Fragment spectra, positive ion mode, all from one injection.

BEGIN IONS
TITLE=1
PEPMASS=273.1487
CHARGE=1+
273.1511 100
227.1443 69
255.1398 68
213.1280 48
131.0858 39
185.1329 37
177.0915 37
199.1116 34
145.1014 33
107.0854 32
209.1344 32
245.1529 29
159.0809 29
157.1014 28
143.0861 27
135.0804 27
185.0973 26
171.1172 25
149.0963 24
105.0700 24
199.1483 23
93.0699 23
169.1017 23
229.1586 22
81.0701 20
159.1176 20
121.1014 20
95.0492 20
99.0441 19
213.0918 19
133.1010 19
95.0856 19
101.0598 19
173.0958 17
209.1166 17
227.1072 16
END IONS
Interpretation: Precursor loses CO to 245.1529, CH2O2 to 227.1443, C2H4O2 to 213.1280, C2H2O3 to 199.1483. By mass alone: 171.1172 C13H15+, 169.1017 C13H13+, 159.1176 C12H15+, 157.1014 C12H13+, 149.0963 C10H13O+, 145.1014 C11H13+, 143.0861 C11H11+, 135.0804 C9H11O+, 133.1010 C10H13+, 131.0858 C10H11+, 121.1014 C9H13+, 107.0854 C8H11+, 105.0700 C8H9+, 101.0598 C5H9O2+, 99.0441 C5H7O2+, 95.0856 C7H11+, 95.0492 C6H7O+, 93.0699 C7H9+, 81.0701 C6H9+. RT 341 s.

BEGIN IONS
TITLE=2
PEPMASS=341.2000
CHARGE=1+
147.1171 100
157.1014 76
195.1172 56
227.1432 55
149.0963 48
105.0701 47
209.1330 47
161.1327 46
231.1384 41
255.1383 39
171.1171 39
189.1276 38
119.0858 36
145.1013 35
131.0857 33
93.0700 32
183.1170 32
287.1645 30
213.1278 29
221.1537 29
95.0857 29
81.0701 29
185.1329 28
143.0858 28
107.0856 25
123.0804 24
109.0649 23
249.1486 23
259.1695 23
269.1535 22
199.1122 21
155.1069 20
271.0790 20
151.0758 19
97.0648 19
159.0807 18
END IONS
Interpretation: By mass alone: 171.1171 C13H15+, 161.1327 C12H17+, 157.1014 C12H13+, 155.1069 C9H15O2+, 151.0758 C9H11O2+, 149.0963 C10H13O+, 147.1171 C11H15+, 145.1013 C11H13+, 143.0858 C11H11+, 131.0857 C10H11+, 123.0804 C8H11O+, 119.0858 C9H11+, 109.0649 C7H9O+, 107.0856 C8H11+, 105.0701 C8H9+, 97.0648 C6H9O+, 95.0857 C7H11+, 93.0700 C7H9+, 81.0701 C6H9+. RT 352 s.

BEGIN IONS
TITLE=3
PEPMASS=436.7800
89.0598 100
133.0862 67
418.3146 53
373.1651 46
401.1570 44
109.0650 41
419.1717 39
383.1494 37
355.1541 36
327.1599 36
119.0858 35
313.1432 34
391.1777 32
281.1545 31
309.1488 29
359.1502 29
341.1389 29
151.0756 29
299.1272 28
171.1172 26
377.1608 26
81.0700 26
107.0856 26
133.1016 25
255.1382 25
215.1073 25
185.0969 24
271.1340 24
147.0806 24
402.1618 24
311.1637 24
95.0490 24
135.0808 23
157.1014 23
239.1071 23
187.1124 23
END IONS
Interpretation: By mass alone: 171.1172 C13H15+, 157.1014 C12H13+, 135.0808 C9H11O+, 133.1016 C10H13+, 133.0862 C6H13O3+, 119.0858 C9H11+, 109.0650 C7H9O+, 107.0856 C8H11+, 95.0490 C6H7O+, 89.0598 C4H9O2+, 81.0700 C6H9+. Possible markers: 133.0862 (polyethylene glycol unit), 89.0598 (polyethylene glycol unit). RT 319 s.

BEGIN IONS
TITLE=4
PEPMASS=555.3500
89.0599 100
133.0861 68
177.1127 25
87.0443 16 C4H7O2+
209.2019 10 C13H25N2+
80.0546 10
102.0680 10
221.1390 9
447.3481 7
131.0705 6 C6H11O3+
124.0806 6
199.1261 5
109.0651 3
181.0859 2
155.0987 2
97.0647 2
93.0699 2
119.0858 2
145.1019 2
283.1737 2
105.0701 2
90.0634 2
END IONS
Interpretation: Tentative composition C26H47N6O7+. The call may need more than this one scan. (p = 0.66). RT 344 s.

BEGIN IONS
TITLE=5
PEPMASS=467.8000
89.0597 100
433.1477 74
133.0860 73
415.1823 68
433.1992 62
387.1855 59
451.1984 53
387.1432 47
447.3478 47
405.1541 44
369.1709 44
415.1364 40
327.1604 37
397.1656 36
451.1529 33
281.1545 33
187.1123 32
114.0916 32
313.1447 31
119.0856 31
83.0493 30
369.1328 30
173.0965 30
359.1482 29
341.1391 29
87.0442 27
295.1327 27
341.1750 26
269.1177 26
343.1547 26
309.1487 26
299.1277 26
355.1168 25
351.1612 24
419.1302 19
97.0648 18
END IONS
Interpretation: By mass alone: 133.0860 C6H13O3+, 119.0856 C9H11+, 114.0916 C6H12NO+, 97.0648 C6H9O+, 89.0597 C4H9O2+, 87.0442 C4H7O2+, 83.0493 C5H7O+. Possible markers: 133.0860 (polyethylene glycol unit), 89.0597 (polyethylene glycol unit). RT 325 s.

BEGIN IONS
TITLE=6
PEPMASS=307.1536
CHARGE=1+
307.1537 100 C17H23O5+ precursor
144.0657 33
289.1434 30 C17H21O4+ loss of H2O
105.0701 29 C8H9+
243.1382 29 C16H19O2+ loss of CH2O2 + H2O
188.1074 29
261.1485 25 C16H21O3+ loss of CH2O2
205.1216 23
107.0856 22 C8H11+
119.0856 22 C9H11+
159.1170 22 C12H15+
145.1014 20 C11H13+
131.0857 19 C10H11+
123.0805 19 C8H11O+
187.1108 19
177.0916 19 C11H13O2+
289.1799 19
157.1014 18 C12H13+
201.1270 18 C14H17O+
229.1228 18 C15H17O2+ loss of C2H6O3
173.0962 17 C12H13O+
197.1330 17 C15H17+
183.1169 17 C14H15+
135.0806 16 C9H11O+
225.1281 15 C16H17O+ loss of CH6O4
173.1326 15 C13H17+
271.1682 15
159.0807 15 C11H11O+
271.1335 15 C17H19O3+ loss of 2 H2O
215.1434 15 C15H19O+ loss of C2H4O4
161.0961 14 C11H13O+
122.0968 14
133.1013 14 C10H13+
215.1072 14 C14H15O2+ loss of C3H8O3
233.1160 14
143.0859 13 C11H11+
END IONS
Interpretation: Likely formula C17H22O5 ([M+H]+, ion C17H23O5+). (p = 0.78). RT 340 s.

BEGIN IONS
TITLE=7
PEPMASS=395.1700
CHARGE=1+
395.1688 100 C20H27O8+ precursor
377.1574 91
331.1540 82 C19H23O5+ loss of CH2O2 + H2O
359.1490 76 C20H23O6+ loss of 2 H2O
271.1331 69 C17H19O3+
285.1487 60 C18H21O3+
313.1432 58 C19H21O4+ loss of CH6O4
317.1384 57 C18H21O5+ loss of C2H6O3
299.1275 47 C18H19O4+ loss of C2H8O4
229.1223 44 C15H17O2+
257.1176 41 C16H17O3+
267.1381 39 C18H19O2+
213.1275 38 C15H17O+
109.0650 37 C7H9O+
335.1480 37
349.1651 36 C19H25O6+ loss of CH2O2
289.1443 36 C17H21O4+
243.1388 35 C16H19O2+
341.1385 35 C20H21O5+ loss of 3 H2O
157.1013 35 C12H13+
253.1220 35 C17H17O2+
211.1129 33 C15H15O+
161.0966 33 C11H13O+
378.1578 33
187.1124 33 C13H15O+
173.0961 33 C12H13O+
149.0965 32 C10H13O+
145.1016 32 C11H13+
185.0957 32 C13H13O+
119.0855 31 C9H11+
131.0856 31 C10H11+
169.1010 31 C13H13+
183.1169 30 C14H15+
215.1077 30 C14H15O2+
377.1991 30
257.1541 30 C17H21O2+
END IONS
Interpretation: Likely formula C20H26O8 ([M+H]+, ion C20H27O8+). (p = 0.85). RT 346 s.

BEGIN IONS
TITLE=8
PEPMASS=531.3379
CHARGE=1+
89.0599 100 C4H9O2+
133.0860 71 C6H13O3+
99.0805 29 C6H11O+
143.1069 21 C8H15O2+
87.0441 18 C4H7O2+
81.0701 16 C6H9+
177.1125 10 C8H17O4+
187.1326 9 C10H19O3+
151.0967 5 C6H15O4+
231.1596 4
195.1222 4
131.0702 4
447.3477 3
83.0493 2
123.0807 2
99.0443 2
161.0963 2
109.0647 2
END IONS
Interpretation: Likely formula C24H50O12 ([M+H]+, ion C24H51O12+). Class: Organooxygen compounds. (p = 0.78). RT 316 s.
Chance of each structure for C24H50O12 [M+H]+: 0.12 CCC(COCCOCCOCCO)(COCCOCCOCCO)COCCOCCOCCO; 0.05 OCCOCCOCCOCCOCCOCCCCC(O)COCCOCCOCCOCCO (in silico); 0.83 none of these

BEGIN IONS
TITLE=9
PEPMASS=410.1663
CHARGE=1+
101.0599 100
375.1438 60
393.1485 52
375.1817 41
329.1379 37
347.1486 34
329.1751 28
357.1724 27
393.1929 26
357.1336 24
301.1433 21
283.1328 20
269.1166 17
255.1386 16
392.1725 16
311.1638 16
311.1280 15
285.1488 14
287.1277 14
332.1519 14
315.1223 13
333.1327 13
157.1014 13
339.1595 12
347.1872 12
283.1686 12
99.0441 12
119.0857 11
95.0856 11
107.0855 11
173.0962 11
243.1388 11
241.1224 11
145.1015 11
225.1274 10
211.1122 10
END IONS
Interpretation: By mass alone: 157.1014 C12H13+, 145.1015 C11H13+, 119.0857 C9H11+, 107.0855 C8H11+, 101.0599 C5H9O2+, 99.0441 C5H7O2+, 95.0856 C7H11+. RT 347 s.

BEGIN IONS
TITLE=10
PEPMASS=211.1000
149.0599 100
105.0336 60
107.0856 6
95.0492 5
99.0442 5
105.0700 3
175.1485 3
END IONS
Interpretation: By mass alone: 107.0856 C8H11+. RT 343 s.

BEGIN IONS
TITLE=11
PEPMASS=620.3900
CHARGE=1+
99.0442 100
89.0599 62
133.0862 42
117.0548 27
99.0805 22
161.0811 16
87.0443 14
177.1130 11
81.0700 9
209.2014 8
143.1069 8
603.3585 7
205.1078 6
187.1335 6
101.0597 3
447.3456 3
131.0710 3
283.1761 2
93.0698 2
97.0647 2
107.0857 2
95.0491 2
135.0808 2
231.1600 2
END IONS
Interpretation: By mass alone: 161.0811 C7H13O4+, 143.1069 C8H15O2+, 133.0862 C6H13O3+, 117.0548 C5H9O3+, 99.0805 C6H11O+, 99.0442 C5H7O2+, 89.0599 C4H9O2+, 87.0443 C4H7O2+, 81.0700 C6H9+. Possible markers: 133.0862 (polyethylene glycol unit), 89.0599 (polyethylene glycol unit). RT 341 s.

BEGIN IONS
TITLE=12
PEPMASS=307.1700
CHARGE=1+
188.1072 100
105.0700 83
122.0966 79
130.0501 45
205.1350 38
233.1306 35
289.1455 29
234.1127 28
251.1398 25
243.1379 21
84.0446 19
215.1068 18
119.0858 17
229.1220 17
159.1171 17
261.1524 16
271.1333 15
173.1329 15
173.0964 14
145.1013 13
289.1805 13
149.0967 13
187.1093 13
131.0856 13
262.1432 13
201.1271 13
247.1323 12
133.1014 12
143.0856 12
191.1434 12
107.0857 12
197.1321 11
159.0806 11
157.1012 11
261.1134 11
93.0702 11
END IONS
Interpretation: Precursor loses C6H6 to 229.1220. By mass alone: 173.1329 C13H17+, 159.1171 C12H15+, 157.1012 C12H13+, 149.0967 C10H13O+, 145.1013 C11H13+, 143.0856 C11H11+, 133.1014 C10H13+, 131.0856 C10H11+, 130.0501 C5H8NO3+, 122.0966 C8H12N+, 119.0858 C9H11+, 107.0857 C8H11+, 105.0700 C8H9+, 93.0702 C7H9+, 84.0446 C4H6NO+. Possible markers: 84.0446 (glutamate or glutamine fragment). RT 323 s.

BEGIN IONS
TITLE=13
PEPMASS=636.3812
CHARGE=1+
117.0548 100 C5H9O3+
89.0599 42 C4H9O2+ from *CCOCCO
133.0861 31 C6H13O3+ from *CCOCCOCCO
161.0811 12 C7H13O4+
87.0443 8 C4H7O2+
177.1125 7 C8H17O4+ from *CCOCCOCCOCCO
134.0968 2
131.0705 2
619.3568 2
END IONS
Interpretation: [M+NH4]+ of C27H54O15, probably COC(=O)COCCOCCOCCOCCOCCOCCOCCOCCOCCOCCOCCOCCO. Class: Carboxylic acids and derivatives. (p = 0.74). RT 315 s.
Chance of each structure for C27H54O15 [M+NH4]+: 0.74 COC(=O)COCCOCCOCCOCCOCCOCCOCCOCCOCCOCCOCCOCCO; 0.06 O=C(O)CCOCCOCCOCCOCCOCCOCCOCCOCCOCCOCCOCCOCCO; 0.20 none of these

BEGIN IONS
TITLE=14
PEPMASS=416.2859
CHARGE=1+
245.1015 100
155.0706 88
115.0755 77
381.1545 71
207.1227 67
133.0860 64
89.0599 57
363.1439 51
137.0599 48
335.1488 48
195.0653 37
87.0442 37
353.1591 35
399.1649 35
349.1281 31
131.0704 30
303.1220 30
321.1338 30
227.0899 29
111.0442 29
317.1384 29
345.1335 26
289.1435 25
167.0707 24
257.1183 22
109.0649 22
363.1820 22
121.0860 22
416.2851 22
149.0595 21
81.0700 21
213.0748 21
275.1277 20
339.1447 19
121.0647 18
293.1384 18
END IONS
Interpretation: By mass alone: 167.0707 C9H11O3+, 155.0706 C8H11O3+, 133.0860 C6H13O3+, 131.0704 C6H11O3+, 121.0860 C5H13O3+, 121.0647 C8H9O+, 115.0755 C6H11O2+, 111.0442 C6H7O2+, 109.0649 C7H9O+, 89.0599 C4H9O2+, 87.0442 C4H7O2+, 81.0700 C6H9+. Possible markers: 133.0860 (polyethylene glycol unit), 89.0599 (polyethylene glycol unit). RT 332 s.

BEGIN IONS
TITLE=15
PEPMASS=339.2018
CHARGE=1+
89.0599 100 C4H9O2+
99.0806 98 C6H11O+
133.0861 90 C6H13O3+
81.0701 86 C6H9+
205.0984 74
321.1395 58
143.1069 52 C8H15O2+
171.1018 51 C9H15O3+
87.0443 32 C4H7O2+
275.1282 31
229.1231 30
113.0962 24 C7H13O+
215.1073 22
303.1595 21
303.1230 21
293.1384 21
119.0857 20 C9H11+
173.0961 20 C12H13O+
257.1173 20
159.1172 20 C12H15+
187.1119 20
107.0857 19 C8H11+
145.1017 18 C11H13+
247.1324 18
233.1174 17
261.1119 17
275.1643 17
257.1548 16
161.0968 16 C11H13O+
243.1383 16
157.1017 16 C12H13+
109.0651 16 C7H9O+
133.1010 15 C10H13+
201.1279 15
163.0756 15 C10H11O2+
159.0809 14 C11H11O+
END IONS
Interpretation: Likely formula C15H30O8 ([M+H]+, ion C15H31O8+). (p = 0.85). RT 315 s.

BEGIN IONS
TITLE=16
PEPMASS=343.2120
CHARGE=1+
205.1226 100
251.1278 93
233.1174 71
203.1433 59
267.1592 55 C15H23O4+ loss of C3H8O2
249.1487 53 C15H21O3+ loss of C3H10O3
165.0912 40 C10H13O2+
187.1118 30 C13H15O+
221.1539 29 C14H21O2+
325.2031 29
107.0857 27 C8H11+
99.0805 26 C6H11O+
307.1901 23 C18H27O4+ loss of 2 H2O
83.0858 21 C6H11+
147.0804 20 C10H11O+
193.0861 19
163.1119 18 C11H15O+
145.1015 17 C11H13+
289.1785 16
135.0803 16 C9H11O+
215.1066 15
175.1484 15 C13H19+
159.1169 15 C12H15+
121.1012 14 C9H13+
261.1851 14 C17H25O2+ loss of CH6O4
211.0957 13
231.1389 13 C15H19O2+
133.1012 11 C10H13+
119.0856 11 C9H11+
163.0752 10 C10H11O2+
173.0963 10 C12H13O+
125.0597 9 C7H9O2+
123.0805 9 C8H11O+
109.1015 9 C8H13+
105.0701 9 C8H9+
191.1067 9
END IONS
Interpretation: Tentative composition C18H31O6+. (p = 0.81). RT 342 s.

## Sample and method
Organism listed for the study: Coral reef
Study design: Exudates released by coral reef primary producers (two corals and three algal types) from Mo'orea were profiled by untargeted LC-MS/MS in incubation experiments. The design compares producer incubations with control seawater aquaria, in day and night incubations.
Preparation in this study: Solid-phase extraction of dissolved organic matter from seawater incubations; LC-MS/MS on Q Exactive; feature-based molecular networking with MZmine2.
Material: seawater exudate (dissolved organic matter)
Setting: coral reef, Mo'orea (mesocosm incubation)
Title: IIN - Coral Reef Metabolites Moorea
